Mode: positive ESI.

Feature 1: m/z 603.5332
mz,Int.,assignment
603.5350,100,C39H71O4+ (precursor)
95.0853,40,C7H11+
236.2372,32,
109.1010,28,C8H13+
121.1011,21,C9H13+
135.1168,19,C10H15+
97.1010,18,C7H13+
265.2529,17,C18H33O+
123.1168,16,C9H15+
263.2369,14,C18H31O+
247.2418,10,C18H31+
149.1326,10,C11H17+
264.2683,9,
237.2411,9,
111.1168,8,C8H15+
137.1324,7,C10H17+
339.2894,7,C21H39O3+
93.0695,7,C7H9+
107.0853,7,C8H11+
163.1482,6,C12H19+
254.2475,6,
151.1483,5,C11H19+
224.2371,4,
165.1640,4,C12H21+
245.2266,4,C18H29+
177.1637,3,C13H21+
161.1322,3,C12H17+
341.3036,3,C21H41O3+
267.2682,3,C18H35O+
191.1793,3,C14H23+
147.1167,3,C11H15+
139.1117,2,C9H15O+
133.1012,2,C10H13+
175.1483,2,C13H19+
262.2526,2,
319.2630,2,C21H35O2+
Likely formula C39H72O5 ([M+H-H2O]+, ion C39H71O4+). Retention 23.6 min.

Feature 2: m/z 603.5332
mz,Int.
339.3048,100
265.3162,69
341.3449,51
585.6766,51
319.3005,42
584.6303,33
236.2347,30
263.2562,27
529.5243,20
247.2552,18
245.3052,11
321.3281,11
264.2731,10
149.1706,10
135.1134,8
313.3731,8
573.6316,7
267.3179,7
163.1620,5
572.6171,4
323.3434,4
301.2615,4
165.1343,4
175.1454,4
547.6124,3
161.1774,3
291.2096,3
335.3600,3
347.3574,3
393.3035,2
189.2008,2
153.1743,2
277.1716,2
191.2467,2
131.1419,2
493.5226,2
Ion formula probably C39H71O4+. Some main peaks are unassigned, so the spectrum may be mixed. Retention 23.6 min.

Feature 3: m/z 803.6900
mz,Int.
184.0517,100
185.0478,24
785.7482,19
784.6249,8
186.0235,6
Ion formula probably C46H94N2O6P+. The selected precursor is its M+2 isotope peak. Retention 23.8 min.

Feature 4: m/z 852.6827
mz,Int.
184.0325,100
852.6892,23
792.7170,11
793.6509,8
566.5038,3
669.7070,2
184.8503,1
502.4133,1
Ion formula probably C50H95NO7P+. A better scan would help confirm this. Retention 24.0 min.

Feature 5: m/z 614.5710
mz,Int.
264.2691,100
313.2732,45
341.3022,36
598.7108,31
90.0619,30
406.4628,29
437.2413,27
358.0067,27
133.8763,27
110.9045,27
Ion formula probably C37H76NO5+. Retention 24.2 min.

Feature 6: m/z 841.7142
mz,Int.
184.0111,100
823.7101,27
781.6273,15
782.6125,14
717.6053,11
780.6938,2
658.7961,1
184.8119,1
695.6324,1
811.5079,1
Ion formula probably C49H98N2O6P+. A better scan would help confirm this. Retention 24.2 min.

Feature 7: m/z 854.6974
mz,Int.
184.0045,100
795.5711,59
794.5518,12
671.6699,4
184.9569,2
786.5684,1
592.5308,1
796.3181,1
Ion formula probably C50H97NO7P+. A better scan would help confirm this. Retention 24.3 min.

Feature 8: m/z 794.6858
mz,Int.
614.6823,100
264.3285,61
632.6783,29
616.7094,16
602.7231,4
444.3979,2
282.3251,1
Ion formula probably C48H92NO7+. A better scan would help confirm this. Retention 24.4 min.

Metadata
Acquired on: LTQ Velos ETD
Sample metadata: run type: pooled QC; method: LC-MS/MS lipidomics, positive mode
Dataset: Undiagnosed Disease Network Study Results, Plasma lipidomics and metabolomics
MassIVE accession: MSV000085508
